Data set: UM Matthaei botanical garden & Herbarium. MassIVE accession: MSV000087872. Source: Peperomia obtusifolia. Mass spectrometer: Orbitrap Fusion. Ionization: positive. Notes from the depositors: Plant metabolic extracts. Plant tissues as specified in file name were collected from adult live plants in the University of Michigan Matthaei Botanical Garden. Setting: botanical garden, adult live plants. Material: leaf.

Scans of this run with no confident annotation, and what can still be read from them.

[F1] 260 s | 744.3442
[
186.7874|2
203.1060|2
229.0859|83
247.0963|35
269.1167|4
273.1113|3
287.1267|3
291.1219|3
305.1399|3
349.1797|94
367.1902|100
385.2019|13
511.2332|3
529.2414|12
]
Likely formula C35H50O16 ([M+NH4]+, ion C35H54NO16+). Estimated probability 0.80.
Peak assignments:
229.0859: C14H13O3+
247.0963: C14H15O4+
269.1167: C17H17O3+
349.1797: C23H25O3+
367.1902: C23H27O4+
385.2019: C23H29O5+

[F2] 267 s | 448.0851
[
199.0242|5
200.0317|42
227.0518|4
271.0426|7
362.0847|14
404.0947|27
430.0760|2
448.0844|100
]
Likely formula C18H19NO11 ([M+Na]+, ion C18H19NNaO11+). Estimated probability 0.71.
Structure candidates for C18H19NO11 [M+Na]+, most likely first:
O=C(O)CC(=O)OCC1OC(Oc2ccc3c(C(=O)O)c[nH]c3c2)C(O)C(O)C1O 0.20
6-(Malonyl-GlcO)-I3CO2H, O=C(O)CC(=O)OCC1OC(Oc2ccc3[nH]cc(C(=O)O)c3c2)C(O)C(O)C1O 0.14
other 0.66
Peak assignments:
199.0242: C8H7O6+
200.0317: C9H7NNaO3+
227.0518: C8H12NaO6+
271.0426: C9H12NaO8+
362.0847: C15H17NNaO8+
404.0947: C17H19NNaO9+
430.0760: C18H17NNaO10+
448.0844: C18H19NNaO11+ (precursor)

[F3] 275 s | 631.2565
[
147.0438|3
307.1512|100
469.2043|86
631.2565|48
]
Best ion formula, uncertain: C27H44NaO15+. Estimated probability 0.87.
Peak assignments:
307.1512: C15H24NaO5+
469.2043: C21H34NaO10+
631.2565: C27H44NaO15+ (precursor)
